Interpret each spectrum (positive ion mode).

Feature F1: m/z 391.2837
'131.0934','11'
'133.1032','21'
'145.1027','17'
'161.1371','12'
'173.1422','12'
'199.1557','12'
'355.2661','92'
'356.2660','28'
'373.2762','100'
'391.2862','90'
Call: Best ion formula, uncertain: C24H39O4+. tR 4.9 min.

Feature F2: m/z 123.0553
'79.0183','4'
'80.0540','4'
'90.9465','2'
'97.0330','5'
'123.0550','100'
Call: Likely formula C6H6N2O ([M+H]+, ion C6H7N2O+). tR 3.4 min.

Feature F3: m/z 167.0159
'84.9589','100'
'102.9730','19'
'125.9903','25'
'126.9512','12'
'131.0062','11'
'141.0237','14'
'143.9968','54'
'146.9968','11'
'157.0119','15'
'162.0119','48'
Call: Probably not a sample metabolite as such: manganese adduct ion, MnC6H10NO+. tR 4.2 min.

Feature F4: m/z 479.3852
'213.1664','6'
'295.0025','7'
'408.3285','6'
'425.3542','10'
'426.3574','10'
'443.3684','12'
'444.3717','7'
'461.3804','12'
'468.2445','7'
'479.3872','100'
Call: Best ion formula, uncertain: C28H51N2O4+. tR 4.1 min.

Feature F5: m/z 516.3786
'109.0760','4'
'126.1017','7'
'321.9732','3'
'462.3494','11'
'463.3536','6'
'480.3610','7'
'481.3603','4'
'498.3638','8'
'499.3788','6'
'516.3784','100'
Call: Low-mass fragments fit 109.0760 C6H9N2+. No confident formula. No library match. tR 4.1 min.

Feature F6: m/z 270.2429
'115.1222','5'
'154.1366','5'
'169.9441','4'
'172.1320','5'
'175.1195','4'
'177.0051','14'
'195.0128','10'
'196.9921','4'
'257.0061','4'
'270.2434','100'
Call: Best ion formula, uncertain: C16H32NO2+. tR 4.1 min.

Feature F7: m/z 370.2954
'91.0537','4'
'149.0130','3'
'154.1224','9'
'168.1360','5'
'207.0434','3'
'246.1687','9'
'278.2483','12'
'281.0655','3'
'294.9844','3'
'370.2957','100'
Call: Best ion formula, uncertain: C21H40NO4+. tR 4.5 min.

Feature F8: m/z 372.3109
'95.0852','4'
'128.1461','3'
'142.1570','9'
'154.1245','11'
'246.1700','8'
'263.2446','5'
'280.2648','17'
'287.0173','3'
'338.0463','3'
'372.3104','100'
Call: Best ion formula, uncertain: C21H42NO4+. tR 4.7 min.

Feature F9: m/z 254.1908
'141.0122','1'
'180.0811','1'
'181.0869','1'
'195.1115','1'
'208.1140','1'
'209.1214','2'
'210.1277','4' (C15H16N+ (C3H8 lost))
'224.1431','16' (C16H18N+ (C2H6 lost))
'225.1488','2'
'254.1912','100' (C18H24N+ precursor)
Call: Best ion formula, uncertain: C18H24N+. tR 3.8 min.

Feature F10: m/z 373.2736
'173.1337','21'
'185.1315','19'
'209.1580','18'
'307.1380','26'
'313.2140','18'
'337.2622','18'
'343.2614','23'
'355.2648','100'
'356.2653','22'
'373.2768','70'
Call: Tentative formulas, best first: C24H37O3+ 0.58. If C24H37O3+: assigned ions: 355.2648 C24H35O2+, 173.1337 C13H17+. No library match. tR 4.9 min.

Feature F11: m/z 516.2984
'126.0251','27'
'253.1996','9' (C16H29S+)
'309.2490','10'
'319.2390','20'
'337.2530','24' (C24H33O+)
'448.3434','9'
'462.2683','51' (C26H40NO4S+ (3 H2O lost))
'480.2778','100' (C26H42NO5S+ (2 H2O lost))
'481.2773','23'
'498.2872','19' (C26H44NO6S+ (H2O lost))
Call: Likely formula C26H45NO7S ([M+H]+, ion C26H46NO7S+). tR 3.5 min.
Ranked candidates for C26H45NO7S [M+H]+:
- taurohyocholic acid, CC(CCC(=O)NCCS(=O)(=O)O)C1CCC2C3C(O)C(O)C4CC(O)CCC4(C)C3CCC12C, p=10%
- CC(CCC(=O)NCCS(=O)(=O)O)C1CCC2C3(O)CCC4CC(O)CCC4(C)C3CC(O)C12C, p=6%
- something else, p=84%

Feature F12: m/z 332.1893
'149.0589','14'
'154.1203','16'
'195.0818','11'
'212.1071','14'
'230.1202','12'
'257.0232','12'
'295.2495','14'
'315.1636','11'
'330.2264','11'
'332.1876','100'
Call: Neutral losses: NH3 to 315.1636. No confident formula. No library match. tR 4.7 min.

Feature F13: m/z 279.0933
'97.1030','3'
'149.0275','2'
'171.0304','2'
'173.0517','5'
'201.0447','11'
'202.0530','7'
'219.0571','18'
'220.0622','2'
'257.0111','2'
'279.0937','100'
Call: Ion formula C18H16OP+; adduct and structure open. tR 4.9 min.

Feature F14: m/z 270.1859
'130.0587','7'
'146.1001','11'
'157.9802','7'
'161.1165','13'
'176.1440','100' (C12H18N+ (C6H6O lost))
'195.0180','21'
'212.1525','12'
'233.0768','7'
'254.2510','8'
'270.1877','16' (C18H24NO+ precursor)
Call: Likely formula C18H23NO ([M+H]+, ion C18H24NO+). This scan alone may not settle the call. tR 4.5 min.

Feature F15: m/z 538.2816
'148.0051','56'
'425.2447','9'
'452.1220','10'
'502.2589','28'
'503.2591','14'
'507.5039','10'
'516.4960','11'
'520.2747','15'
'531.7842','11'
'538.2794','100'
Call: Best ion formula, uncertain: C26H45NNaO7S+. tR 3.7 min.

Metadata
Sample origin: Mus musculus
Instrument: Bruker impact HD (Q-TOF)
Preparation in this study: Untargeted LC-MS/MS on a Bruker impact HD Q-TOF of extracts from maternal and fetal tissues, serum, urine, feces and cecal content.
Time: embryonic day 17.5
Material: maternal small intestine
Study: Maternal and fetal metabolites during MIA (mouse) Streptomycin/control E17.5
